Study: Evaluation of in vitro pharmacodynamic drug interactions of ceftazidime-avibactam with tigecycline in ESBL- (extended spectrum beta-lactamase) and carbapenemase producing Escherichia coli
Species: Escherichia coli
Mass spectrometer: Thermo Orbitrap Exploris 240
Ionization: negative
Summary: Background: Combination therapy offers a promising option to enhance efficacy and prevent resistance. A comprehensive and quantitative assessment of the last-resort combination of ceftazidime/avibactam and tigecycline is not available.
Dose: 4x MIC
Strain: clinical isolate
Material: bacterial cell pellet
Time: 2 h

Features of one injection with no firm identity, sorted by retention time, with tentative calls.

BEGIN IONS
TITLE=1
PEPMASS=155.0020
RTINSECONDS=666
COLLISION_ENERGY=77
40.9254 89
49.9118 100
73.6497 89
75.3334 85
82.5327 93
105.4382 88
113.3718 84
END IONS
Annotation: Ion formula probably C3H7O5S-. A better scan would help confirm this. Much of the strong signal is not assigned to this ion.

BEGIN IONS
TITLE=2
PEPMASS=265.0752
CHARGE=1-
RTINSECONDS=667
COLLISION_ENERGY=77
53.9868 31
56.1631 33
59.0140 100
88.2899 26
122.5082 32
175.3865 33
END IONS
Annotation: Ion formula C10H17O6S-; adduct and structure open. A better scan would help confirm this. Much of the strong signal is not assigned to this ion.

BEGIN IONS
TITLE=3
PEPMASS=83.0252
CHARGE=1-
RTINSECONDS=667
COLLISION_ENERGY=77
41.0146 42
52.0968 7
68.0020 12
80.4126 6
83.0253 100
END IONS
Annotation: C3H3N2O-; most likely C3H4N2O as [M-H]-. No structure assigned. (p = 0.99).
Assigned peaks: 68.0020 = C2N2O-•; 83.0253 = C3H3N2O- precursor
Ranked candidates for C3H4N2O [M-H]-: N-cyanoacetamide, CC(=O)NC#N, p=39%; not listed, p=61%

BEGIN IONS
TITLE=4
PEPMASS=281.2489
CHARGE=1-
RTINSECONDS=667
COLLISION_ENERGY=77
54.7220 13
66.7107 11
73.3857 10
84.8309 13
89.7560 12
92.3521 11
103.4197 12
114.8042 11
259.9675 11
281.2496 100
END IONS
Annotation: Ion formula C18H33O2-; adduct and structure open. A better scan would help confirm this. Much of the strong signal is not assigned to this ion.

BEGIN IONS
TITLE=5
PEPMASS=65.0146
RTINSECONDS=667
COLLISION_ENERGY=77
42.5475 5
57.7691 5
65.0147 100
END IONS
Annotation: Ion formula C3HN2-; adduct and structure open. A better scan would help confirm this.

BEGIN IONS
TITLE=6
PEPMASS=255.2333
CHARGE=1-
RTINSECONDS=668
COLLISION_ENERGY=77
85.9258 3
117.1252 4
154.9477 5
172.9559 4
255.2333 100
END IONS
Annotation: Ion formula C16H31O2-; adduct and structure open.

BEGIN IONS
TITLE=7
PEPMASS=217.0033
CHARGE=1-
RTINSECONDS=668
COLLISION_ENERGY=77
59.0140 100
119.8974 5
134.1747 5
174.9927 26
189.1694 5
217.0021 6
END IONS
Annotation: Losses from the precursor: C2H2O to 174.9927. Tentative formulas, best first: C4H11O6P2-, score 0.20. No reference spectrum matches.

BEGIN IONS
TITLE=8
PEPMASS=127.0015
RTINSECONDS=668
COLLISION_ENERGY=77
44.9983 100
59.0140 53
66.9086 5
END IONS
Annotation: Likely salt cluster ion: C3H4O4Na-. (p = 0.97)

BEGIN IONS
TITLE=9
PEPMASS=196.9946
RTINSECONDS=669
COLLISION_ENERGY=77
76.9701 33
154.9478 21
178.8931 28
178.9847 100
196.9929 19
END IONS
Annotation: Likely inorganic or metal-containing ion. (p = 0.80)

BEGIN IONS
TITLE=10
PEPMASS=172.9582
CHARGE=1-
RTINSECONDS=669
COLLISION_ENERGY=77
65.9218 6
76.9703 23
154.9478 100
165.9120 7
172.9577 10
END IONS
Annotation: Ion formula probably C2H5O5S2-. A better scan would help confirm this. (p = 0.87).
Assigned peaks: 76.9703 = CHO2S- loss of CH4O3S; 154.9478 = C2H3O4S2- loss of H2O; 172.9577 = C2H5O5S2- precursor

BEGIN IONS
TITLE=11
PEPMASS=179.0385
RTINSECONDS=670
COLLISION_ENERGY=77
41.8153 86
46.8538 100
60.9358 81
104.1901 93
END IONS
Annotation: Ion formula probably C6H11O4S-. Another ion of the same compound would help confirm this. Much of the strong signal is not assigned to this ion.

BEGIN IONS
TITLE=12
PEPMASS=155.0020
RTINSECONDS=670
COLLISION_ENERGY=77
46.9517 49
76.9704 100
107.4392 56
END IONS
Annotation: Ion formula probably C3H7O5S-. A better scan would help confirm this.

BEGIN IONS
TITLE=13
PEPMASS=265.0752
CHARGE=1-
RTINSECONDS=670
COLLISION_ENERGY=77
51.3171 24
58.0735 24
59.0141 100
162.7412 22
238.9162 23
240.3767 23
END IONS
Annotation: Ion formula probably C10H17O6S-. Much of the strong signal is not assigned to this ion.

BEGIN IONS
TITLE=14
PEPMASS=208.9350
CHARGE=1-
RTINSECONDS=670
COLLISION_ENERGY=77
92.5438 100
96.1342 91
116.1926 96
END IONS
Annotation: Ion formula probably C2H6ClO5S2-. Another ion of the same compound would help confirm this. Much of the strong signal is not assigned to this ion.

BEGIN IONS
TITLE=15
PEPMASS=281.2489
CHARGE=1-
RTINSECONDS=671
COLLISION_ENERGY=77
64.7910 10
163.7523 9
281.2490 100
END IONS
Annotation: Ion formula C18H33O2-; adduct and structure open. A better scan would help confirm this.
